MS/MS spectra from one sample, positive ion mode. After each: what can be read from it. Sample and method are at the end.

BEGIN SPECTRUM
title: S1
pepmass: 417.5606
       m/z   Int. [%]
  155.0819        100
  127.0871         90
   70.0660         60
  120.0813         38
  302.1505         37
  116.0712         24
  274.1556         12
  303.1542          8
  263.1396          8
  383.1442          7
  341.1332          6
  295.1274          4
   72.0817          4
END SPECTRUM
By mass alone: 155.0819 C7H11N2O2+, 127.0871 C6H11N2O+, 120.0813 C8H10N+, 116.0712 C5H10NO2+. Elutes at 362 s.

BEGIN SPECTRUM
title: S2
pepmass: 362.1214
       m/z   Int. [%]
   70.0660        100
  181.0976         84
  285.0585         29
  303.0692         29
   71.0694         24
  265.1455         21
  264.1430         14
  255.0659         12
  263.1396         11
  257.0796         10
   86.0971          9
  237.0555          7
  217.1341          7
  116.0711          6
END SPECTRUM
By mass alone: 116.0711 C5H10NO2+, 86.0971 C5H12N+. Elutes at 362 s.

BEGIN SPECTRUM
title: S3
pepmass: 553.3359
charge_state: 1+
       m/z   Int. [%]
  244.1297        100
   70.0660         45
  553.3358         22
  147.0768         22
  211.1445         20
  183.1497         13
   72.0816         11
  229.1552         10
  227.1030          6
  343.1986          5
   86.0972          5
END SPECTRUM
[M+H]+ of C26H44N6O7; a weak lead is CC(C)CC(N)C(=O)N1CCCC1C(=O)NC(C(=O)N1CCCC1C(=O)NC(CCC(N)=O)C(=O)O)C(C)C or something close to it. Elutes at 362 s.
Ranked candidates for C26H44N6O7 [M+H]+: 0.33 CC(C)CC(N)C(=O)N1CCCC1C(=O)NC(C(=O)N1CCCC1C(=O)NC(CCC(N)=O)C(=O)O)C(C)C | 0.67 none of these
Peak formulas, by exact mass: 70.0660 C4H8N+ | 72.0816 C4H10N+ | 86.0972 C5H12N+ | 147.0768 C5H11N2O3+ | 183.1497 C10H19N2O+ | 211.1445 C11H19N2O2+ | 227.1030 C10H15N2O4+ | 229.1552 C11H21N2O3+ | 244.1297 C10H18N3O4+ | 343.1986 C15H27N4O5+ | 553.3358 precursor

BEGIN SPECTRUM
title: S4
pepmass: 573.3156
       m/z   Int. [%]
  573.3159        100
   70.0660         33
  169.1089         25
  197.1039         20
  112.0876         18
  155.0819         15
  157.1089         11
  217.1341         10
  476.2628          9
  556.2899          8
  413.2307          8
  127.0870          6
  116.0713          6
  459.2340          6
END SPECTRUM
[M+H]+ of C27H40N8O6; a weak lead is NC(N)=NCCCC(N)C(=O)NCC(=O)N1CCCC1C(=O)NC(Cc1ccccc1)C(=O)N1CCCC1C(=O)O or something close to it. Class: Polypeptides. Elutes at 363 s.
Ranked candidates for C27H40N8O6 [M+H]+: 0.12 NC(N)=NCCCC(N)C(=O)NCC(=O)N1CCCC1C(=O)NC(Cc1ccccc1)C(=O)N1CCCC1C(=O)O | 0.88 none of these
Peak formulas, by exact mass: 70.0660 C4H8N+ | 112.0876 C5H10N3+ | 116.0713 C5H10NO2+ | 127.0870 C6H11N2O+ | 155.0819 C7H11N2O2+ | 157.1089 C6H13N4O+ | 169.1089 C7H13N4O+ | 197.1039 C8H13N4O2+ | 217.1341 C13H17N2O+ | 413.2307 C21H29N6O3+ | 476.2628 C22H34N7O5+ | 556.2899 C27H38N7O6+ | 573.3159 precursor

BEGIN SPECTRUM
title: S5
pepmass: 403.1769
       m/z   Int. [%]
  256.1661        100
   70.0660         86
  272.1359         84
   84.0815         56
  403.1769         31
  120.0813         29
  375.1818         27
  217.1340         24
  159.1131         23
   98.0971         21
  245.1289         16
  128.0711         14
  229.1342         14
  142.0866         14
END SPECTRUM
Precursor loses CO to 375.1818. By mass alone: 159.1131 C7H15N2O2+, 142.0866 C7H12NO2+, 128.0711 C6H10NO2+, 120.0813 C8H10N+, 98.0971 C6H12N+, 84.0815 C5H10N+. Elutes at 364 s.

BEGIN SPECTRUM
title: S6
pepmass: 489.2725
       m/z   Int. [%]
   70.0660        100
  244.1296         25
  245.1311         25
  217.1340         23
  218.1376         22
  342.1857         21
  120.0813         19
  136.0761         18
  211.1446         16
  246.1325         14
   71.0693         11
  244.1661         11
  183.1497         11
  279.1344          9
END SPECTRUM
[M+H]+ of C25H36N4O6; a weak lead is CC(C)CC(N)C(=O)N1CCCC1C(=O)NC(Cc1ccc(O)cc1)C(=O)N1CCCC1C(=O)O or something close to it. Elutes at 364 s.
Ranked candidates for C25H36N4O6 [M+H]+: 0.30 CC(C)CC(N)C(=O)N1CCCC1C(=O)NC(Cc1ccc(O)cc1)C(=O)N1CCCC1C(=O)O | 0.05 CCC(C)C(N)C(=O)N1CCCC1C(=O)NC(Cc1ccc(O)cc1)C(=O)N1CCCC1C(=O)O (in silico) | 0.65 none of these
Peak formulas, by exact mass: 70.0660 C4H8N+ | 120.0813 C8H10N+ | 136.0761 C8H10NO+ | 183.1497 C10H19N2O+ | 211.1446 C11H19N2O2+ | 217.1340 C13H17N2O+ | 244.1296 C10H18N3O4+ | 244.1661 C11H22N3O3+ | 279.1344 C14H19N2O4+ | 342.1857 C24H24NO+

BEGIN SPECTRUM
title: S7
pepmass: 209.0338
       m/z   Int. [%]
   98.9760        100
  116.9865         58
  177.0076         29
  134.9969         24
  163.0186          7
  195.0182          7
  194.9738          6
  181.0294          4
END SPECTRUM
Probably not a sample metabolite as such: calcium adduct ion, CaC5H13O6+. Elutes at 365 s.

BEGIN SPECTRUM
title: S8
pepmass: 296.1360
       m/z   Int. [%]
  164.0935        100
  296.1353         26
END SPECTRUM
Tentatively N6,N6-Dimethyladenosine, CN(C)c1ncnc2c1ncn2C1OC(CO)C(O)C1O (C12H17N5O4, [M+H]+). Class: Purine nucleosides. Elutes at 365 s.
Ranked candidates for C12H17N5O4 [M+H]+: 0.57 N6,N6-Dimethyladenosine, CN(C)c1ncnc2c1ncn2C1OC(CO)C(O)C1O | 0.43 none of these
Peak formulas, by exact mass: 164.0935 C7H10N5+ | 296.1353 precursor

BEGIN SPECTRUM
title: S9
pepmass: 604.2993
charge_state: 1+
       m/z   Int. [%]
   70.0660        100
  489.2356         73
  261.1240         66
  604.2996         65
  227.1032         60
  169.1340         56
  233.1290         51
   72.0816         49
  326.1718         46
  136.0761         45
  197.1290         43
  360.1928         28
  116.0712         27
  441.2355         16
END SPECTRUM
[M+H]+ of C29H41N5O9; probably beta-casochemotide-1, CC(C)C(NC(=O)C1CCCN1C(=O)C(N)Cc1ccc(O)cc1)C(=O)NC(CCC(=O)O)C(=O)N1CCCC1C(=O)O or a near isomer. Class: Polypeptides. Elutes at 365 s.
Ranked candidates for C29H41N5O9 [M+H]+: 0.76 beta-casochemotide-1, CC(C)C(NC(=O)C1CCCN1C(=O)C(N)Cc1ccc(O)cc1)C(=O)NC(CCC(=O)O)C(=O)N1CCCC1C(=O)O | 0.24 none of these
Peak formulas, by exact mass: 70.0660 C4H8N+ | 72.0816 C4H10N+ | 116.0712 C5H10NO2+ | 136.0761 C8H10NO+ | 169.1340 C9H17N2O+ | 197.1290 C10H17N2O2+ | 227.1032 C10H15N2O4+ | 233.1290 C13H17N2O2+ | 261.1240 C14H17N2O3+ | 326.1718 C15H24N3O5+ | 360.1928 C19H26N3O4+ | 441.2355 C20H33N4O7+ | 489.2356 C24H33N4O7+ | 604.2996 precursor

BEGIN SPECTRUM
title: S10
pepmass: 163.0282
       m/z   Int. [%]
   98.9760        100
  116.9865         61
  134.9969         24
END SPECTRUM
Reads as inorganic or metal-containing ion. Elutes at 366 s.

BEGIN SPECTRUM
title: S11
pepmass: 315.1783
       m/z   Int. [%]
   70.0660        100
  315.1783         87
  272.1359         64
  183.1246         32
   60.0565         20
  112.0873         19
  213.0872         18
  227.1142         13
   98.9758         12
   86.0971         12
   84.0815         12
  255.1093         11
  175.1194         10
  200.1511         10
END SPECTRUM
C12H23N6O4+; most likely C12H22N6O4 as [M+H]+. No structure assigned. Elutes at 367 s.
Peak formulas, by exact mass: 70.0660 C4H8N+ | 84.0815 C5H10N+ | 86.0971 C5H12N+ | 112.0873 C5H10N3+ | 175.1194 C6H15N4O2+ | 183.1246 C8H15N4O+ | 200.1511 C8H18N5O+ | 213.0872 C9H13N2O4+ | 227.1142 C9H15N4O3+ | 255.1093 C10H15N4O4+ | 272.1359 C10H18N5O4+ | 315.1783 precursor

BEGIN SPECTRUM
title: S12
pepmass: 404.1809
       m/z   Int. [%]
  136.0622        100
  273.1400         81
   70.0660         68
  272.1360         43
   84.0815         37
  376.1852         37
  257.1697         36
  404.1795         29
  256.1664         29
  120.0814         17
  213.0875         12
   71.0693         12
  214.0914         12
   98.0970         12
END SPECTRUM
Ion formula probably C18H27N3NaO6+. This ion alone may not settle the call. Elutes at 367 s.
Peak formulas, by exact mass: 70.0660 C4H8N+ | 84.0815 C5H10N+ | 98.0970 C6H12N+ | 120.0814 C8H10N+ | 213.0875 C9H13N2O4+ | 256.1664 C12H22N3O3+ | 376.1852 C17H27N3NaO5+ | 404.1795 precursor

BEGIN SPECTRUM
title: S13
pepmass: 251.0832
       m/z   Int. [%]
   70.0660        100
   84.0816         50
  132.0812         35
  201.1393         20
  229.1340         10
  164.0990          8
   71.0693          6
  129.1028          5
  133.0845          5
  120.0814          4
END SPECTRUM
By mass alone: 129.1028 C6H13N2O+, 84.0816 C5H10N+. Elutes at 368 s.

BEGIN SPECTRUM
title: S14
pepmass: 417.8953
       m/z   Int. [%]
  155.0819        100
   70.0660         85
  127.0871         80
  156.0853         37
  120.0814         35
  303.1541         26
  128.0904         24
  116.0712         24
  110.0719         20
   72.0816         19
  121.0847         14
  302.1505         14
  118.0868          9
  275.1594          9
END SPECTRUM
By mass alone: 155.0819 C7H11N2O2+, 127.0871 C6H11N2O+, 120.0814 C8H10N+, 118.0868 C5H12NO2+, 116.0712 C5H10NO2+, 110.0719 C5H8N3+. Elutes at 368 s.

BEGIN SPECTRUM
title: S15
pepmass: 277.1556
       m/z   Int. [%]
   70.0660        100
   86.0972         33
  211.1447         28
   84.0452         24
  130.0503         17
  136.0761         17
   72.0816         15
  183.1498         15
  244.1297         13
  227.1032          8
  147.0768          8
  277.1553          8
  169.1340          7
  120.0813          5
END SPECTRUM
[M+H]+ of C15H20N2O3; a weak lead is Cyclo(Tyr-Leu), CC(C)CC1NC(=O)C(Cc2ccc(O)cc2)NC1=O or something close to it. Class: Carboxylic acids and derivatives. Elutes at 368 s.
Ranked candidates for C15H20N2O3 [M+H]+: 0.20 Cyclo(Tyr-Leu), CC(C)CC1NC(=O)C(Cc2ccc(O)cc2)NC1=O | 0.13 CCC(C)C1NC(=O)C(Cc2ccc(O)cc2)NC1=O | 0.67 none of these
Peak formulas, by exact mass: 70.0660 C4H8N+ | 72.0816 C4H10N+ | 84.0452 C4H6NO+ | 86.0972 C5H12N+ | 120.0813 C8H10N+ | 130.0503 C5H8NO3+ | 136.0761 C8H10NO+ | 147.0768 C5H11N2O3+ | 169.1340 C9H17N2O+ | 211.1447 C11H19N2O2+ | 277.1553 precursor

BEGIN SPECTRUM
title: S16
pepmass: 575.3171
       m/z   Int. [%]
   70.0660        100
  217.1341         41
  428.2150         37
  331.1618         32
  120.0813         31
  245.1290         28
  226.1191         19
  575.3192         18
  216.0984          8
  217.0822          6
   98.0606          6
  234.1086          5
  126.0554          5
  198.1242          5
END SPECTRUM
C26H44N6NaO7+; most likely C26H44N6O7 as [M+Na]+. No structure assigned. This scan alone may not settle the call. Elutes at 369 s.
Ranked candidates for C26H44N6O7 [M+Na]+: 0.22 CC(C)CC(N)C(=O)N1CCCC1C(=O)NC(C(=O)N1CCCC1C(=O)NC(CCC(N)=O)C(=O)O)C(C)C | 0.04 CCC(C)C(N)C(=O)N1CCCC1C(=O)NC(C(=O)N1CCCC1C(=O)NC(CCC(N)=O)C(=O)O)C(C)C (in silico) | 0.74 none of these
Peak formulas, by exact mass: 70.0660 C4H8N+ | 98.0606 C5H8NO+ | 120.0813 C8H10N+ | 126.0554 C6H8NO2+ | 198.1242 C9H16N3O2+ | 216.0984 C8H14N3O4+ | 217.1341 C13H17N2O+ | 226.1191 C10H16N3O3+ | 234.1086 C8H16N3O5+ | 245.1290 C14H17N2O2+ | 331.1618 C13H23N4O6+ | 428.2150 C18H30N5O7+ | 575.3192 precursor

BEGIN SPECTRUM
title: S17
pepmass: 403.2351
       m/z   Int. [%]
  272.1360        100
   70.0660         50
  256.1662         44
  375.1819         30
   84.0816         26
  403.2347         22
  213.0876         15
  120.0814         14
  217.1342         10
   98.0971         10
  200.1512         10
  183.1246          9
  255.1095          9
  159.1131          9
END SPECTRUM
Ion formula C21H31N4O4+; adduct and structure open. This scan alone may not settle the call. Elutes at 370 s.
Peak formulas, by exact mass: 70.0660 C4H8N+ | 84.0816 C5H10N+ | 98.0971 C6H12N+ | 120.0814 C8H10N+ | 159.1131 C7H15N2O2+ | 183.1246 C8H15N4O+ | 213.0876 C9H13N2O4+ | 217.1342 C13H17N2O+ | 255.1095 C10H15N4O4+ | 256.1662 C12H22N3O3+ | 403.2347 precursor

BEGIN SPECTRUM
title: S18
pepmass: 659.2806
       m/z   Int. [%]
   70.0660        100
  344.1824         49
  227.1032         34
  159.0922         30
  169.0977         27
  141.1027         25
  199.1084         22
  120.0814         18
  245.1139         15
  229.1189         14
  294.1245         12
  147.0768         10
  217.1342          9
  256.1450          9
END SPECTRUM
[M+H]+ of C29H38N8O10; probably NC(=O)CCC(NC(=O)C(CC(=O)O)NC(=O)C(Cc1c[nH]c2ccccc12)NC(=O)C1CCCN1C(=O)C(N)CC(N)=O)C(=O)O or a near isomer. Class: Polypeptides. Elutes at 371 s.
Ranked candidates for C29H38N8O10 [M+H]+: 0.72 NC(=O)CCC(NC(=O)C(CC(=O)O)NC(=O)C(Cc1c[nH]c2ccccc12)NC(=O)C1CCCN1C(=O)C(N)CC(N)=O)C(=O)O | 0.28 none of these
Peak formulas, by exact mass: 70.0660 C4H8N+ | 120.0814 C8H10N+ | 141.1027 C7H13N2O+ | 147.0768 C5H11N2O3+ | 159.0922 C10H11N2+ | 169.0977 C8H13N2O2+ | 199.1084 C9H15N2O3+ | 217.1342 C13H17N2O+ | 227.1032 C10H15N2O4+ | 229.1189 C10H17N2O4+ | 245.1139 C10H17N2O5+ | 256.1450 C15H18N3O+ | 294.1245 C17H16N3O2+ | 344.1824 C15H26N3O6+

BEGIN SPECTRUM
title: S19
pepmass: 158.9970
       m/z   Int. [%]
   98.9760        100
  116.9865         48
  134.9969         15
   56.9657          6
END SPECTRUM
Reads as inorganic or metal-containing ion. Elutes at 372 s.

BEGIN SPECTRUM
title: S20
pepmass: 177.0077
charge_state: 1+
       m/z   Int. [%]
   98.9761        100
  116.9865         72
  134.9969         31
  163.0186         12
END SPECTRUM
Probably not a sample metabolite as such: calcium adduct ion, CaC4H9O5+. Elutes at 373 s.

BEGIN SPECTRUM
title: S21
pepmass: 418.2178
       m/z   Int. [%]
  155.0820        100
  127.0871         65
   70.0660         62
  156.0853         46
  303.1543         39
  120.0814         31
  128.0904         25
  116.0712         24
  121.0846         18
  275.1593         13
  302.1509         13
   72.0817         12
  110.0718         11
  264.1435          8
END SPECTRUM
C21H29N4O5+; most likely C21H28N4O5 as [M+H]+. No structure assigned. Class: Polypeptides. The selected precursor is its M+1 isotope peak. Elutes at 374 s.

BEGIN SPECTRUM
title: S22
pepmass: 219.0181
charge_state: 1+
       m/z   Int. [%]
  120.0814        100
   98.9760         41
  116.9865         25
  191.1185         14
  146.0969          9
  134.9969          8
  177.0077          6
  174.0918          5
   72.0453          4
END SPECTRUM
Unassigned. Elutes at 375 s.

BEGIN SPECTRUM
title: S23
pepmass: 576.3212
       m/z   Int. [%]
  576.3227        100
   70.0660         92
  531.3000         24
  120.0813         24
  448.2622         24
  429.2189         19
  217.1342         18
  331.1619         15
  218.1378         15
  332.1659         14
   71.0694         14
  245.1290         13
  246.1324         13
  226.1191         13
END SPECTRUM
Precursor loses CH3NO to 531.3000. By mass alone: 120.0813 C8H10N+. Elutes at 375 s.

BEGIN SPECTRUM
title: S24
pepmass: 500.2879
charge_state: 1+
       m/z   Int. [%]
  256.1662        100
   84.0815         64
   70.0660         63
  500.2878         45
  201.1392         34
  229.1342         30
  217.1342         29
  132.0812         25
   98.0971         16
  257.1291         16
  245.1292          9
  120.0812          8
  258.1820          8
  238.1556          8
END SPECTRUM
Ion formula probably C26H38N5O5+. Elutes at 377 s.
Peak formulas, by exact mass: 70.0660 C4H8N+ | 84.0815 C5H10N+ | 98.0971 C6H12N+ | 120.0812 C8H10N+ | 132.0812 C9H10N+ | 201.1392 C13H17N2+ | 217.1342 C13H17N2O+ | 229.1342 C14H17N2O+ | 238.1556 C12H20N3O2+ | 245.1292 C14H17N2O2+ | 256.1662 C12H22N3O3+ | 257.1291 C15H17N2O2+ | 258.1820 C12H24N3O3+ | 500.2878 precursor

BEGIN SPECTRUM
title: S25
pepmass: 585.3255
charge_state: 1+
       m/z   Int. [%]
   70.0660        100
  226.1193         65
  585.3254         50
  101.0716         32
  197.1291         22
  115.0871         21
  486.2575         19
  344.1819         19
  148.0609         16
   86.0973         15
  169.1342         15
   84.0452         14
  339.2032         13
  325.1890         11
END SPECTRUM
[M+H]+ of C26H44N6O9; a weak lead is CC(C)CC(NC(=O)C(CCC(N)=O)NC(=O)C1CCCN1C(=O)C(N)C(C)C)C(=O)NC(CCC(=O)O)C(=O)O or something close to it. Class: Polypeptides. Elutes at 377 s.
Ranked candidates for C26H44N6O9 [M+H]+: 0.13 CC(C)CC(NC(=O)C(CCC(N)=O)NC(=O)C1CCCN1C(=O)C(N)C(C)C)C(=O)NC(CCC(=O)O)C(=O)O | 0.87 none of these
Peak formulas, by exact mass: 70.0660 C4H8N+ | 84.0452 C4H6NO+ | 86.0973 C5H12N+ | 101.0716 C4H9N2O+ | 115.0871 C5H11N2O+ | 148.0609 C5H10NO4+ | 169.1342 C9H17N2O+ | 197.1291 C10H17N2O2+ | 226.1193 C10H16N3O3+ | 325.1890 C15H25N4O4+ | 486.2575 C21H36N5O8+ | 585.3254 precursor

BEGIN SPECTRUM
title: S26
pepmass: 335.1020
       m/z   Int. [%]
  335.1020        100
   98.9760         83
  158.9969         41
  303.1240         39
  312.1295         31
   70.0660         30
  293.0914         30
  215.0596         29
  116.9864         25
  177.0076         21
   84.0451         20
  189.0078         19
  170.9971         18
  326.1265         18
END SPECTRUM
Probably not a sample metabolite as such: calcium adduct ion, CaC12H23O8+. Elutes at 378 s.

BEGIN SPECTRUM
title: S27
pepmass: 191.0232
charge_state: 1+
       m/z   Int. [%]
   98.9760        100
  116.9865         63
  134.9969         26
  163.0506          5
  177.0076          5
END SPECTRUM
Probably not a sample metabolite as such: calcium adduct ion, CaC5H11O5+. Elutes at 379 s.

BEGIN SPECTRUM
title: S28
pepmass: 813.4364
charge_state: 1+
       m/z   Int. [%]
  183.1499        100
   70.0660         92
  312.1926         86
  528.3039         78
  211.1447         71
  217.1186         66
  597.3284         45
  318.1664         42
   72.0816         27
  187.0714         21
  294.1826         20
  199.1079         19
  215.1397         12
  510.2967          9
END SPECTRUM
C36H61N8O13+; most likely C36H60N8O13 as [M+H]+. No structure assigned. Class: Polypeptides. This scan alone may not settle the call. Elutes at 379 s.
Peak formulas, by exact mass: 70.0660 C4H8N+ | 72.0816 C4H10N+ | 183.1499 C10H19N2O+ | 187.0714 C7H11N2O4+ | 199.1079 C9H15N2O3+ | 211.1447 C11H19N2O2+ | 215.1397 C10H19N2O3+ | 217.1186 C9H17N2O4+ | 294.1826 C15H24N3O3+ | 312.1926 C15H26N3O4+ | 318.1664 C13H24N3O6+

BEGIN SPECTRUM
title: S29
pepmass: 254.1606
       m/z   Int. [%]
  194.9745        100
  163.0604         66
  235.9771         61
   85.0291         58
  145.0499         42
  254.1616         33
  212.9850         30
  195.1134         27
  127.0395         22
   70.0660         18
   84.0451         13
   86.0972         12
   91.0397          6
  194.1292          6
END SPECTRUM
Ion formula C10H24NO6+; adduct and structure open. This scan alone may not settle the call. Some main peaks are unassigned, so the spectrum may be mixed. Elutes at 379 s.

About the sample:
Organism or sample type: Pseudomonas fluorescens
Mass spectrometer: Q Exactive
Preparation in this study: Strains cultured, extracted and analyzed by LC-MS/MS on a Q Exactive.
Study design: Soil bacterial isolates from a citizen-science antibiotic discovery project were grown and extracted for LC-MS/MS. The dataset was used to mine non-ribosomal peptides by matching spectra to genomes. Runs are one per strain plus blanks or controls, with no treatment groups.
This injection: strain: Pf3
Data set: Tiny Earth JGI strains Batch 1
Accession: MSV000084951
